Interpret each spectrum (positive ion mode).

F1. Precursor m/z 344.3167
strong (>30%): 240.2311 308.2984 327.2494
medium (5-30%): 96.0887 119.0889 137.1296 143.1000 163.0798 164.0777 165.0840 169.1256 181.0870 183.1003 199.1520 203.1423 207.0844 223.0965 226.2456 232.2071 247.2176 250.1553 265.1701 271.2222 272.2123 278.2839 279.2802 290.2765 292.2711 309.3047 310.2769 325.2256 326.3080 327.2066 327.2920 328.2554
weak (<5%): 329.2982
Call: Tentative composition C20H42NO3+. tR 5.5 min.

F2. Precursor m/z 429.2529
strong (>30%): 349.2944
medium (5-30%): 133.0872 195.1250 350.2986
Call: Tentative composition C19H41O8S+. This ion alone may not settle the call. (p = 0.58). tR 5.6 min.
Assigned peaks: 349.2944 C19H41O5+

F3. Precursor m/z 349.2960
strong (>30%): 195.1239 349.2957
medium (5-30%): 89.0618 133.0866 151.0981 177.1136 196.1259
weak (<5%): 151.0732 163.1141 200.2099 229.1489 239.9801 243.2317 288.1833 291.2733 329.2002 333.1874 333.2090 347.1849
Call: Ion C19H41O5+, likely [M+H]+ of C19H40O5; structure open. A better scan would help confirm this. (p = 0.88). tR 5.6 min.
Assigned peaks: 349.2957 precursor; 243.2317 C15H31O2+; 195.1239 C8H19O5+
Possible structures for C19H40O5 [M+H]+ (probability): 2-[2-[2-(2-undecoxyethoxy)ethoxy]ethoxy]ethanol, CCCCCCCCCCCOCCOCCOCCOCCO: 0.31; 2-[2-[2-[2-(2-methyldecoxy)ethoxy]ethoxy]ethoxy]ethanol, CCCCCCCCC(C)COCCOCCOCCOCCO: 0.03; something else: 0.66

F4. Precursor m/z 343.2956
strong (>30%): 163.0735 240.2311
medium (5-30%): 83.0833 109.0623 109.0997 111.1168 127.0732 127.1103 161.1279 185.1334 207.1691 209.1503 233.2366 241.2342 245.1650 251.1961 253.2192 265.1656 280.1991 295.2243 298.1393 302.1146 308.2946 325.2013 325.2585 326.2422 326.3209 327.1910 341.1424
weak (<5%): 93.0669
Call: Tentative composition C19H39N2O3+. Some main peaks are unassigned, so the spectrum may be mixed. tR 5.6 min.

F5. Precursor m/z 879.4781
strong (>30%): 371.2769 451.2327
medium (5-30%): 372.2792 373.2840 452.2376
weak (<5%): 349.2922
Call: Tentative composition C38H80NaO16S2+. (p = 0.50). tR 5.6 min.
Possible structures for C19H40O8S [2M+Na]+ (probability): CCCCCCCCCCCOCCOCCOCCOCCOS(=O)(=O)O: 0.30; something else: 0.70

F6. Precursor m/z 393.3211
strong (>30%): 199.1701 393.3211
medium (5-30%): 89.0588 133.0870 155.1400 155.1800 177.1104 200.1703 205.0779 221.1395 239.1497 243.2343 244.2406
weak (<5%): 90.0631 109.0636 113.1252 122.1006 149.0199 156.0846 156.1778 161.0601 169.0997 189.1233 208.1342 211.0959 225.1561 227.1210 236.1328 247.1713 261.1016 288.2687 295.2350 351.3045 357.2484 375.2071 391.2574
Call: Ion C21H45O6+, likely [M+H]+ of C21H44O6; structure open. A better scan would help confirm this. (p = 0.88). tR 5.6 min.
Assigned peaks: 393.3211 precursor; 239.1497 C10H23O6+; 199.1701 C12H23O2+; 155.1800 C11H23+; 109.0636 C7H9O+
Possible structures for C21H44O6 [M+H]+ (probability): 2-[2-[2-[2-(2-undecoxyethoxy)ethoxy]ethoxy]ethoxy]ethanol, CCCCCCCCCCCOCCOCCOCCOCCOCCO: 0.31; CCCCCCCC(C)CCOCCOCCOCCOCCOCCO: 0.07; CCCCCCC(C)CCCOCCOCCOCCOCCOCCO: 0.04; CCCC(C)CCCCCCOCCOCCOCCOCCOCCO: 0.04; something else: 0.54

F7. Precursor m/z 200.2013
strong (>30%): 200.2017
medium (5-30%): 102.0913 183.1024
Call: Ion C12H26NO+, likely [M+H]+ of C12H25NO; structure open. A better scan would help confirm this. (p = 0.80). tR 5.6 min.
Assigned peaks: 200.2017 precursor; 102.0913 C5H12NO+
Possible structures for C12H25NO [M+H]+ (probability): Dodecanamide, CCCCCCCCCCCC(N)=O: 0.23; something else: 0.77

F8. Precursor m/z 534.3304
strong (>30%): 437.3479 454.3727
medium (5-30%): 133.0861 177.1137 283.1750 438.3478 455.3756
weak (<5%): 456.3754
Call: Ion C23H52NO10S+, likely [M+NH4]+ of C23H48O10S; structure open. tR 5.7 min.

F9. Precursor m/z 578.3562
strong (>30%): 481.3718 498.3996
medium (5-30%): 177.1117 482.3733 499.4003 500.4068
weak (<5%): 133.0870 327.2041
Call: Tentative composition C25H56NO11S+. tR 5.7 min.

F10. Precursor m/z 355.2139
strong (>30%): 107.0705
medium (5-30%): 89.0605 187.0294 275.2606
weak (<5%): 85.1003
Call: Tentative composition C16H35O6S+. This ion alone may not settle the call. (p = 0.71). tR 5.7 min.
Assigned peaks: 107.0705 C4H11O3+; 89.0605 C4H9O2+; 85.1003 C6H13+

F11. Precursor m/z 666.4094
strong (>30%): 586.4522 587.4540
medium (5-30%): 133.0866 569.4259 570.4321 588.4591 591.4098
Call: Ion C29H64NO13S+, likely [M+NH4]+ of C29H60O13S; structure open. tR 5.7 min.

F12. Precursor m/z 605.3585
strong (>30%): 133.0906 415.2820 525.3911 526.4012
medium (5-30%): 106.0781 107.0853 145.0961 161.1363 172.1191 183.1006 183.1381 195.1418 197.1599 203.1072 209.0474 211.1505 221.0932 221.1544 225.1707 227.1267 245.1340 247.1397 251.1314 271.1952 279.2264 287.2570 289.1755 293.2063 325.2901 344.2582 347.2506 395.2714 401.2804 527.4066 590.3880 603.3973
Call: The ion is C27H57O12S+. A better scan would help confirm this. Some main peaks are unassigned, so the spectrum may be mixed. tR 5.8 min.

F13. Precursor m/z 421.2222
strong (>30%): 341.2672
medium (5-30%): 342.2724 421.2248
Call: Likely 2-[2-(2-dodecoxyethoxy)ethoxy]ethyl hydrogen sulfate, CCCCCCCCCCCCOCCOCCOCCOS(=O)(=O)O or a close isomer (C18H38O7S, [M+Na]+). (p = 0.72). tR 5.8 min.
Assigned peaks: 421.2248 precursor; 341.2672 C18H38NaO4+
Possible structures for C18H38O7S [M+Na]+ (probability): 2-[2-(2-dodecoxyethoxy)ethoxy]ethyl hydrogen sulfate, CCCCCCCCCCCCOCCOCCOCCOS(=O)(=O)O: 0.72; something else: 0.28

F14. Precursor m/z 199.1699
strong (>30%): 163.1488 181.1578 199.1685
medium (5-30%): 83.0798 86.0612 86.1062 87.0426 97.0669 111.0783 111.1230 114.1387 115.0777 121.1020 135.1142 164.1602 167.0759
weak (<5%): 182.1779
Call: Tentatively gamma-Dodecalactone, CCCCCCCCC1CCC(=O)O1 or a related isomer (C12H22O2, [M+H]+). Class: Lactones. (p = 0.63). tR 5.8 min.
Assigned peaks: 199.1685 precursor; 181.1578 C12H21O+; 163.1488 C12H19+; 121.1020 C9H13+
Possible structures for C12H22O2 [M+H]+ (probability): 5-Dodecanolide, CCCCCCCC1CCCC(=O)O1: 0.30; gamma-Dodecalactone, CCCCCCCCC1CCC(=O)O1: 0.07; 6-hexyl-4-methyloxan-2-one, CCCCCCC1CC(C)CC(=O)O1: 0.04; something else: 0.59

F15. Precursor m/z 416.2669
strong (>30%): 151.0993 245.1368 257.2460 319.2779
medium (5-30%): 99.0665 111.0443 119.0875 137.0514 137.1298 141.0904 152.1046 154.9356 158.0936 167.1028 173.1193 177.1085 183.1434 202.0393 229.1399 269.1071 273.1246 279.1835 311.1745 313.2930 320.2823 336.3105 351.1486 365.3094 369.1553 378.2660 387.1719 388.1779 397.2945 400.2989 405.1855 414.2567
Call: The ion is C18H42NO7S+. A better scan would help confirm this. tR 5.8 min.

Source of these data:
Sample origin: Homo sapiens
Instrument: maXis
Preparation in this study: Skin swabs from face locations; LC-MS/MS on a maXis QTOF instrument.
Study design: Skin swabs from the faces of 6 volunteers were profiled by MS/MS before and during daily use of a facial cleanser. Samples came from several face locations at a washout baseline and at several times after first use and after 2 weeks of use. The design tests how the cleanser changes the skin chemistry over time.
Treatment: Colgate facial cleanser
Material: facial skin swab
Time: day 14, 24 hours after use
Title: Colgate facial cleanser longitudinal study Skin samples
